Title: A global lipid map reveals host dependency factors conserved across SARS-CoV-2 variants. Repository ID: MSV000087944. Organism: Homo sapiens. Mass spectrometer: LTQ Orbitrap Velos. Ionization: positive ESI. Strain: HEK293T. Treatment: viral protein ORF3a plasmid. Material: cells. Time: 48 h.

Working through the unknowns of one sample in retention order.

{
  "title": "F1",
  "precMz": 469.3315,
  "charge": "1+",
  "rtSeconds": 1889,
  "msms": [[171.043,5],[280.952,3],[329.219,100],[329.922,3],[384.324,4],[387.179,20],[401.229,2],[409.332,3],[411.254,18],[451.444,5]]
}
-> Best ion formula, uncertain: C28H46NaO4+. A better scan would help confirm this. Some main peaks are unassigned, so the spectrum may be mixed.

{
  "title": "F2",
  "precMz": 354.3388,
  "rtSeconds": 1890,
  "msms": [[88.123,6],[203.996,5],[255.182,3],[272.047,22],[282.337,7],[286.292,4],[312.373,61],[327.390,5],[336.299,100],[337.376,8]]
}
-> Best ion formula, uncertain: C22H44NO2+. A better scan would help confirm this.

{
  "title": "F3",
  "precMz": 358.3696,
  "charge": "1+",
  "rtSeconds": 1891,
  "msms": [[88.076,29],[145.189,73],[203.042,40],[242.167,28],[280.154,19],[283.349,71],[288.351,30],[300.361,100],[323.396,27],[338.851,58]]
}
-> Best ion formula, uncertain: C22H48NO2+. Some main peaks are unassigned, so the spectrum may be mixed.

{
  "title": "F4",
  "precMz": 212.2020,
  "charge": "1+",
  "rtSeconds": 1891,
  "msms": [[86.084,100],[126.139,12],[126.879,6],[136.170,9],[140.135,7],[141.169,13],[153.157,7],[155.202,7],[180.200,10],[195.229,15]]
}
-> Best ion formula, uncertain: C13H26NO+. Some main peaks are unassigned, so the spectrum may be mixed.

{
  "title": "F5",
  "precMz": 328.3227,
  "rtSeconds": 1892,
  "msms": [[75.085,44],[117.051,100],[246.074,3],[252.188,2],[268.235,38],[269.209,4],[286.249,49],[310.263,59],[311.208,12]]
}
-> Composition C20H42NO2+; not identified further. Some main peaks are unassigned, so the spectrum may be mixed.

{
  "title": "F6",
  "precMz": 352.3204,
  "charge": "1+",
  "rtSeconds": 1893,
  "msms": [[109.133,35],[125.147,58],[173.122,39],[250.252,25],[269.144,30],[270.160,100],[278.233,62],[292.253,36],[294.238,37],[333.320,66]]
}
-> Best ion formula, uncertain: C20H43NNaO2+. This ion alone may not settle the call. Some main peaks are unassigned, so the spectrum may be mixed.

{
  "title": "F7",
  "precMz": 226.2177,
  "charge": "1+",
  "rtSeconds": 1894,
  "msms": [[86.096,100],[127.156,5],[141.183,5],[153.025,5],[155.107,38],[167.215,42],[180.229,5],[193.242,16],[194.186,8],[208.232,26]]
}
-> Best ion formula, uncertain: C14H28NO+. A better scan would help confirm this. Some main peaks are unassigned, so the spectrum may be mixed.

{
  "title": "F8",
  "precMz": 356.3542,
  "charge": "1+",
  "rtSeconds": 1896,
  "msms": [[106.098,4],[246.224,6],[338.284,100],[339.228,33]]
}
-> Composition C22H46NO2+; not identified further. Some main peaks are unassigned, so the spectrum may be mixed.

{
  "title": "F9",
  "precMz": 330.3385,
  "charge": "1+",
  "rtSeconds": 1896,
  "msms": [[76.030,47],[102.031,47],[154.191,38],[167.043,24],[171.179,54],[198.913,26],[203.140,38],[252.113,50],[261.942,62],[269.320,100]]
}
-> Composition C20H44NO2+; not identified further. Some main peaks are unassigned, so the spectrum may be mixed.

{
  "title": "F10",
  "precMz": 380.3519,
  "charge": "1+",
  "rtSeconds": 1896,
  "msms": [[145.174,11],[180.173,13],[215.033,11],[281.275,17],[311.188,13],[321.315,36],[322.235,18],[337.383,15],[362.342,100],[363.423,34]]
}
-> Composition C22H47NNaO2+; not identified further. This ion alone may not settle the call.

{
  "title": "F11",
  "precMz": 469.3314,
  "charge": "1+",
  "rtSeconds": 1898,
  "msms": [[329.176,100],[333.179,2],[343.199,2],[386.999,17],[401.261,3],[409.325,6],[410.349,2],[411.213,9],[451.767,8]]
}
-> Best ion formula, uncertain: C28H46NaO4+. A better scan would help confirm this. Some main peaks are unassigned, so the spectrum may be mixed.

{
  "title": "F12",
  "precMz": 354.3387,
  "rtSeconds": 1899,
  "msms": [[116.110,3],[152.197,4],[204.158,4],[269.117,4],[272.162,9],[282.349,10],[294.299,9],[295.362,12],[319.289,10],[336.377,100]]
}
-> Best ion formula, uncertain: C22H44NO2+. Some main peaks are unassigned, so the spectrum may be mixed.

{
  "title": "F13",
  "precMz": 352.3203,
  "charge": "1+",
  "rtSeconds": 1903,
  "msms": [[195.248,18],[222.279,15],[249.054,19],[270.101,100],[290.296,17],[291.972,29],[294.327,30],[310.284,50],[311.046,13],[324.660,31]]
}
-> Best ion formula, uncertain: C20H43NNaO2+. This ion alone may not settle the call. Some main peaks are unassigned, so the spectrum may be mixed.

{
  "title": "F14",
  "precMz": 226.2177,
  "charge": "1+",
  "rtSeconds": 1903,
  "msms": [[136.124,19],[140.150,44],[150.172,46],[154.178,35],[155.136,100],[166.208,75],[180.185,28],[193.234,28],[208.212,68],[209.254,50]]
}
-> Best ion formula, uncertain: C14H28NO+. A better scan would help confirm this. Some main peaks are unassigned, so the spectrum may be mixed.

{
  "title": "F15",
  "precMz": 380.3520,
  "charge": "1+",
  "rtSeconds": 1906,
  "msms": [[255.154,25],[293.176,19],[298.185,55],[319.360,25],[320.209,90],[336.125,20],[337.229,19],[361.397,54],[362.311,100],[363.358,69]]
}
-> Best ion formula, uncertain: C22H47NNaO2+. This ion alone may not settle the call. Some main peaks are unassigned, so the spectrum may be mixed.
